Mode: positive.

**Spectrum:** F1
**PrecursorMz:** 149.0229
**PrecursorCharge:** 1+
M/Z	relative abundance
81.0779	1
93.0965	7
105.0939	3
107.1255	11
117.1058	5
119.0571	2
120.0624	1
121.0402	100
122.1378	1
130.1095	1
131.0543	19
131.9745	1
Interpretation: Tentative composition C8H5O3+. This scan alone may not settle the call. Much of the strong signal is not assigned to this ion. Retention time: 7.3 min.

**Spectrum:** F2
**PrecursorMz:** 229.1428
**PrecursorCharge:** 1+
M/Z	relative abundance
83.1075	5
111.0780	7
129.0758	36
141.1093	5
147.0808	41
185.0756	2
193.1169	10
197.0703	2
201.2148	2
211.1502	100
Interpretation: Tentative composition C12H21O4+. This scan alone may not settle the call. Much of the strong signal is not assigned to this ion. Retention time: 7.5 min.

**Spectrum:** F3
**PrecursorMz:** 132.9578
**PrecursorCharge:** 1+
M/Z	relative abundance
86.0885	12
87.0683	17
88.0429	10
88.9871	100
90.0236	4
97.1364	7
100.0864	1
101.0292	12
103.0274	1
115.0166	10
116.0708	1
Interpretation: Reads as inorganic or metal-containing ion. This scan alone may not settle the call. Estimated probability 0.67. Retention time: 7.5 min.

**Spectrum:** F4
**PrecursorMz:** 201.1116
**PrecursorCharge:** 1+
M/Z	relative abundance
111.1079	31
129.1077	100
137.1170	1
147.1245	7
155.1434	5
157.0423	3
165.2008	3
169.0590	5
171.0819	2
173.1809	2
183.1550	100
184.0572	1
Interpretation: Tentative composition C10H17O4+. This scan alone may not settle the call. Much of the strong signal is not assigned to this ion. Retention time: 7.7 min.

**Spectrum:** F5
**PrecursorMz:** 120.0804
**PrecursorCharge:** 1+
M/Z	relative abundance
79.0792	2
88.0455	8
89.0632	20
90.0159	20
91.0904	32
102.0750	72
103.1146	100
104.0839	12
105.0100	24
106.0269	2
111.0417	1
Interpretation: Composition C8H10N+; not identified further. This scan alone may not settle the call. Much of the strong signal is not assigned to this ion. Retention time: 7.9 min.

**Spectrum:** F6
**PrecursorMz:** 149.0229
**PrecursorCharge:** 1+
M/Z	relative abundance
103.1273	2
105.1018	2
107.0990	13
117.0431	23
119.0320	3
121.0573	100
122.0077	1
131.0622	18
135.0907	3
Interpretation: Tentative composition C8H5O3+. This scan alone may not settle the call. Much of the strong signal is not assigned to this ion. Retention time: 7.9 min.

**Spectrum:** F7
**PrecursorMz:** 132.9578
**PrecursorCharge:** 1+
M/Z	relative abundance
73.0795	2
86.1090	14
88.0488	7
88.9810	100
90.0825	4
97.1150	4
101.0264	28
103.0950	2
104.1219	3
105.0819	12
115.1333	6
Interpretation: Reads as inorganic or metal-containing ion. This scan alone may not settle the call. Estimated probability 0.73. Retention time: 8.0 min.

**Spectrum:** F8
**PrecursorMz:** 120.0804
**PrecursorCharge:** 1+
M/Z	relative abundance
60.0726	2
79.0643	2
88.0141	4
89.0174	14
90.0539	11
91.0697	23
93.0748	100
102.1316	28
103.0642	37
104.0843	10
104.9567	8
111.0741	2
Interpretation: Tentative composition C8H10N+. This scan alone may not settle the call. Much of the strong signal is not assigned to this ion. Retention time: 8.2 min.

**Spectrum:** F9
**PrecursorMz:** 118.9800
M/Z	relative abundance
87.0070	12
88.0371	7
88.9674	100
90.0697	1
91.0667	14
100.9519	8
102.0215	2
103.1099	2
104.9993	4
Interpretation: Reads as inorganic or metal-containing ion. This scan alone may not settle the call. Estimated probability 0.78. Retention time: 8.3 min.

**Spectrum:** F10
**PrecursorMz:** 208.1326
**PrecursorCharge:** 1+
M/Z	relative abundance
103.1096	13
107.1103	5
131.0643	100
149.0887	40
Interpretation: Tentative composition C12H18NO2+. This scan alone may not settle the call. Much of the strong signal is not assigned to this ion. Retention time: 8.4 min.

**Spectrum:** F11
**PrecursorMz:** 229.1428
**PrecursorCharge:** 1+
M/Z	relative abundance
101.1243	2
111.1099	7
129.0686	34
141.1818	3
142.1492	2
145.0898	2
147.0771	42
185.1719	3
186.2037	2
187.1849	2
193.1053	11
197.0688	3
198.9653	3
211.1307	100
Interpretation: Likely formula C12H20O4 ([M+H]+, ion C12H21O4+). Retention time: 8.4 min.

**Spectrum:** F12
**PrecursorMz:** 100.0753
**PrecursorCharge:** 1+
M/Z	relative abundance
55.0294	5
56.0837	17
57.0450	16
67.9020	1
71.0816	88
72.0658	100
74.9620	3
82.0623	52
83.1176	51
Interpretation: Tentative composition C5H10NO+. This scan alone may not settle the call. Much of the strong signal is not assigned to this ion. Retention time: 8.8 min.

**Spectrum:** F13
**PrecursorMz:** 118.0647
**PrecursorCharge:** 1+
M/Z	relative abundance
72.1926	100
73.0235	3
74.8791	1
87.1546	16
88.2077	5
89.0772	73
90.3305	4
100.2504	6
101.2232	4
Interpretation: Tentative composition C8H8N+. This scan alone may not settle the call. Much of the strong signal is not assigned to this ion. Retention time: 8.9 min.

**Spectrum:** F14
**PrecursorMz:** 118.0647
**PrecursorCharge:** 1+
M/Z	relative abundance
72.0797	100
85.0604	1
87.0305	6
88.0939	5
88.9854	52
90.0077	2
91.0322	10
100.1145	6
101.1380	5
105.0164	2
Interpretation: Tentative composition C8H8N+. This scan alone may not settle the call. Much of the strong signal is not assigned to this ion. Retention time: 9.0 min.

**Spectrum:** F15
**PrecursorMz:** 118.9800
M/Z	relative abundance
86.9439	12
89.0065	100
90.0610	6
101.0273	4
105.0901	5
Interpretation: Reads as inorganic or metal-containing ion. This scan alone may not settle the call. Estimated probability 0.78. Retention time: 9.1 min.

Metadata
Organism or sample type: Homo sapiens
Acquired on: LTQ Orbitrap Velos (Thermo Scientific)
Study design: Untargeted metabolomics of maternal plasma to study metabolic changes across the three trimesters of pregnancy. Runs are individual plasma samples and pooled QC injections acquired in two batches in positive mode.
Preparation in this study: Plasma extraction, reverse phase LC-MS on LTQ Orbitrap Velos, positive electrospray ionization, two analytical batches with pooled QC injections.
Run details: material: maternal plasma
Dataset: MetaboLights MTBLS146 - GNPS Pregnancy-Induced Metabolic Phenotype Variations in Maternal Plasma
